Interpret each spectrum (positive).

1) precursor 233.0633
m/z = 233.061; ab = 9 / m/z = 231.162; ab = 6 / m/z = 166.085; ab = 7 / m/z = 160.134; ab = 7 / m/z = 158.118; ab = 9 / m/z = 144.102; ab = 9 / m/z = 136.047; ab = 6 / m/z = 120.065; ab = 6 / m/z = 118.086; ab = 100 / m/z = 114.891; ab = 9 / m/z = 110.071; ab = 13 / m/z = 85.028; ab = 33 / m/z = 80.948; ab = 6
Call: Unknown. tR 15 s.

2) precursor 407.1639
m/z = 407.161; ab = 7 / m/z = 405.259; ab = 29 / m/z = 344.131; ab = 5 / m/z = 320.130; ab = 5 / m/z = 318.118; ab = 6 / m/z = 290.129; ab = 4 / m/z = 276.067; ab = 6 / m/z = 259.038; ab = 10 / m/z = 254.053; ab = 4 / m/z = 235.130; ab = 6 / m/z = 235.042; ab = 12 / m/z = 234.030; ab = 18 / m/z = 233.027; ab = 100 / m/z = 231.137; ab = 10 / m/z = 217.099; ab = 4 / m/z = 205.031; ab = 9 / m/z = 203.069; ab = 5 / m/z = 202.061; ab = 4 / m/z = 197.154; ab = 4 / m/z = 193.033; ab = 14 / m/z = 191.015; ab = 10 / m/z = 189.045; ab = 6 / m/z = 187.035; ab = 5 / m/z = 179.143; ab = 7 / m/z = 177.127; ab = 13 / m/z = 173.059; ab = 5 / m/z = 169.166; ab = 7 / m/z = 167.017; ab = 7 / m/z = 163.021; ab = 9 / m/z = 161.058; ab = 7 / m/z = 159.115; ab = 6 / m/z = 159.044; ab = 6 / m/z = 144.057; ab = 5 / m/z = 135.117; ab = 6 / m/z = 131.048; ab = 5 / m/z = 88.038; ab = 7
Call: By mass alone: 135.117 C10H15+, 88.038 C3H6NO2+. tR 224 s.

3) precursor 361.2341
m/z = 361.236; ab = 100; id = C20H34NaO4+ (precursor) / m/z = 301.176; ab = 5; id = C17H26NaO3+ (C3H8O lost) / m/z = 299.172; ab = 5 / m/z = 258.159; ab = 7 / m/z = 245.136; ab = 5 / m/z = 201.130; ab = 5 / m/z = 169.122; ab = 6; id = C10H17O2+ / m/z = 163.111; ab = 33; id = C11H15O+ / m/z = 147.113; ab = 9 / m/z = 145.103; ab = 6 / m/z = 135.115; ab = 7 / m/z = 121.065; ab = 12; id = C8H9O+ / m/z = 105.069; ab = 5; id = C8H9+ / m/z = 85.026; ab = 5; id = C2H6NaO2+
Call: Tentative composition C20H34NaO4+. This scan alone may not settle the call. (p = 0.73). tR 247 s.

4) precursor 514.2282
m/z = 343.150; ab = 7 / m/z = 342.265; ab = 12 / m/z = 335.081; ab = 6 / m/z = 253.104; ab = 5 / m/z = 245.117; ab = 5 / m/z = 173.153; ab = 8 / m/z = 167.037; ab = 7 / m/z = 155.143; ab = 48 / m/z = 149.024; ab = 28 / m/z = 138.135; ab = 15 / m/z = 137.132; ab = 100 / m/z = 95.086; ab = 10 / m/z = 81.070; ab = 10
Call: By mass alone: 137.132 C10H17+, 95.086 C7H11+, 81.070 C6H9+. tR 280 s.

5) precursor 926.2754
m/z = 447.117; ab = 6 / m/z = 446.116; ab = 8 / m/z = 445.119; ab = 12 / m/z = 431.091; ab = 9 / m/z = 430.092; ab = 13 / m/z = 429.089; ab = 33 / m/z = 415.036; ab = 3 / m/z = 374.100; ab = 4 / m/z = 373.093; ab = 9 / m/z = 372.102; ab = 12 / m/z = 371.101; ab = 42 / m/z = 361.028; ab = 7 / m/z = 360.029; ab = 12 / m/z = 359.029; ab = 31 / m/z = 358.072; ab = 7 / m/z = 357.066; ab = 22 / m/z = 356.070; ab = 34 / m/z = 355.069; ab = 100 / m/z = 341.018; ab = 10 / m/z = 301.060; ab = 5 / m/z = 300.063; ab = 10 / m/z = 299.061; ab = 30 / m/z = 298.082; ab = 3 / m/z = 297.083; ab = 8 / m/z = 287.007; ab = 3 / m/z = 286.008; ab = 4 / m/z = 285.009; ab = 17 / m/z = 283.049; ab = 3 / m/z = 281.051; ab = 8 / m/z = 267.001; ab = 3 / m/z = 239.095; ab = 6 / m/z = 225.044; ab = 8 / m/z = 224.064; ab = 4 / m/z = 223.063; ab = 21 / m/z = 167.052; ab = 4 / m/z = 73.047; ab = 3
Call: Reads as siloxane background ion. (p = 0.95). tR 634 s.

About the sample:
Source: Homo sapiens
Mass spectrometer: maXis
Treatment: flash freeze
Material: urine
Data set: Urine Storage Study 5.16.22
MassIVE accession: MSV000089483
